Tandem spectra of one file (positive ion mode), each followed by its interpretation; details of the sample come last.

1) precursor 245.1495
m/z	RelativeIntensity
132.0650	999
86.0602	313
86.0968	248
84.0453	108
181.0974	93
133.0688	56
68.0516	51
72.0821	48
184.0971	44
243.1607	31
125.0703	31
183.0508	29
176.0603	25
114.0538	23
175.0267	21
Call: [M+H]+ of C11H20N2O4; a weak lead is CC(C)CC(N)C(=O)N1CC(O)CC1C(=O)O or something close to it. Likely class: Carboxylic acids and derivatives. It comes off at 27 s.
Structure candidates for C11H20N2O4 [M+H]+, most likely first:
  CC(C)CC(N)C(=O)N1CC(O)CC1C(=O)O 0.67
  isoleucyl-hydroxyproline, CCC(C)C(N)C(=O)N1CC(O)CC1C(=O)O 0.13
  other 0.20
Annotated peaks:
  m/z 86.0602 C4H8NO+
  m/z 86.0968 C5H12N+
  m/z 132.0650 C5H10NO3+
  m/z 181.0974 C9H13N2O2+ (loss of C2H8O2)
  m/z 184.0971 C9H14NO3+ (loss of C2H7NO)

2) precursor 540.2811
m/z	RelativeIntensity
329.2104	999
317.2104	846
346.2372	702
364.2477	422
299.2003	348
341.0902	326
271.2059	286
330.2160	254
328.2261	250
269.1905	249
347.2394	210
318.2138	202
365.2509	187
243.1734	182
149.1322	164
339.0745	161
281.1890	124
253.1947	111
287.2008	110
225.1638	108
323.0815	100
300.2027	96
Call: Tentative composition C27H42NO10+. It comes off at 211 s.
Annotated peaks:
  m/z 149.1322 C11H17+
  m/z 225.1638 C17H21+
  m/z 243.1734 C17H23O+
  m/z 253.1947 C19H25+
  m/z 271.2059 C19H27O+
  m/z 281.1890 C20H25O+
  m/z 287.2008 C19H27O2+
  m/z 299.2003 C20H27O2+
  m/z 317.2104 C20H29O3+
  m/z 328.2261 C21H30NO2+
  m/z 329.2104 C21H29O3+
  m/z 346.2372 C21H32NO3+
  m/z 364.2477 C21H34NO4+

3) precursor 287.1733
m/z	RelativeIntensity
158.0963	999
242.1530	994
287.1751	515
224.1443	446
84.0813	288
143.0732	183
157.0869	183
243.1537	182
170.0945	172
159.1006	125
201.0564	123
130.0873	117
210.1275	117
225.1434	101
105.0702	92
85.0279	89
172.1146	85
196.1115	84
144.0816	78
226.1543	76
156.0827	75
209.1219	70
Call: Precursor loses CH3NO to 242.1530. By mass alone: 158.0963 C11H12N+, 105.0702 C8H9+, 85.0279 C4H5O2+. No confident formula. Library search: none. It comes off at 252 s.

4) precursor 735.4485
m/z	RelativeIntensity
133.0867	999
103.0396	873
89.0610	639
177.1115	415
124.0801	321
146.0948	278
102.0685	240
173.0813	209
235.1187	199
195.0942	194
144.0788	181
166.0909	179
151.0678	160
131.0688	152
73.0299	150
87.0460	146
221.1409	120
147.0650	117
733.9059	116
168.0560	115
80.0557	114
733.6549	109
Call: No confident formula. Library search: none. It comes off at 289 s.

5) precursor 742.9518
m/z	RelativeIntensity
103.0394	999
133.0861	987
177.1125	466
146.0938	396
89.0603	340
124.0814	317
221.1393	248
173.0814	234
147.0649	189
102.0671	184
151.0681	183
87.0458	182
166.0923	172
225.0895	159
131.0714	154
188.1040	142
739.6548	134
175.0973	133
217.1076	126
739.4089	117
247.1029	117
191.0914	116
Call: By mass alone: 133.0861 C6H13O3+, 103.0394 C4H7O3+. Commonly read as 133.0861 (polyethylene glycol unit), though other structures fit. No confident formula. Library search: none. It comes off at 290 s.

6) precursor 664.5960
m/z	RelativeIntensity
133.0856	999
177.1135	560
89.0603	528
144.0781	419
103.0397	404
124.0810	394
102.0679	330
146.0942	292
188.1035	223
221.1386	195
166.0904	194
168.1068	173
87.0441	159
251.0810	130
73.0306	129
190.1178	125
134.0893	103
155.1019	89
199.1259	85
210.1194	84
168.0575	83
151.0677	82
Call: By mass alone: 133.0856 C6H13O3+, 87.0441 C4H7O2+. Commonly read as 133.0856 (polyethylene glycol unit), though other structures fit. No confident formula. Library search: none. It comes off at 296 s.

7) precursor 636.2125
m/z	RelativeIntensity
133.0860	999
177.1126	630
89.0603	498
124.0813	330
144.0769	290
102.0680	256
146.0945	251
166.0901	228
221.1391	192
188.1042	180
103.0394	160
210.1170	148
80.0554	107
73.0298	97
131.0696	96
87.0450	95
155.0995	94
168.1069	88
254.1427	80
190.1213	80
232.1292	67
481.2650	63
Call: By mass alone: 133.0860 C6H13O3+, 103.0394 C4H7O3+. Commonly read as 133.0860 (polyethylene glycol unit), though other structures fit. No confident formula. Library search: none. It comes off at 296 s.

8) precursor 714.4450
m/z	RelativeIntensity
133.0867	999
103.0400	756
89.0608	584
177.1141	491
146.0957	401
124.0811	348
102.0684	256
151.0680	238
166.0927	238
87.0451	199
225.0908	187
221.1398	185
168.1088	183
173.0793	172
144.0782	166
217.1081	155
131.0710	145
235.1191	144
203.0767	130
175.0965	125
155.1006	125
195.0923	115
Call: By mass alone: 146.0957 C10H12N+. No confident formula. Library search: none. It comes off at 298 s.

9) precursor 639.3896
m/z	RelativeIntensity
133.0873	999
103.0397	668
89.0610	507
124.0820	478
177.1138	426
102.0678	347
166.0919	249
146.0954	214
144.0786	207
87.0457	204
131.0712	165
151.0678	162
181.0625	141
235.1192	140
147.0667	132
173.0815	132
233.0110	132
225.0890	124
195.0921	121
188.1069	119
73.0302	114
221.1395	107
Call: By mass alone: 146.0954 C10H12N+. No confident formula. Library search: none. It comes off at 300 s.

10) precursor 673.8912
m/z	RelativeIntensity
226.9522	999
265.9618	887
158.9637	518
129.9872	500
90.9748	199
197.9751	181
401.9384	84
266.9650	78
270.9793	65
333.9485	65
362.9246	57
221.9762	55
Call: Likely inorganic or metal-containing ion. It comes off at 702 s.

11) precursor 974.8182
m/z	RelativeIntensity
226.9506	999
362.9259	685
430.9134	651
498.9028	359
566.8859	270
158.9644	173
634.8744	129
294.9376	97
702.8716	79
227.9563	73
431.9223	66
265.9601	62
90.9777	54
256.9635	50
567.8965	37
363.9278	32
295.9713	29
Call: Likely salt cluster ion: C14H14O28Na15+. It comes off at 715 s.

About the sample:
Organism or sample type: Homo sapiens
Mass spectrometer: impact
Run details: material: Urine; method: C18 RP-UHPLC, positive mode, Bruker Maxis Impact; clinical group: type 1 diabetes
Title: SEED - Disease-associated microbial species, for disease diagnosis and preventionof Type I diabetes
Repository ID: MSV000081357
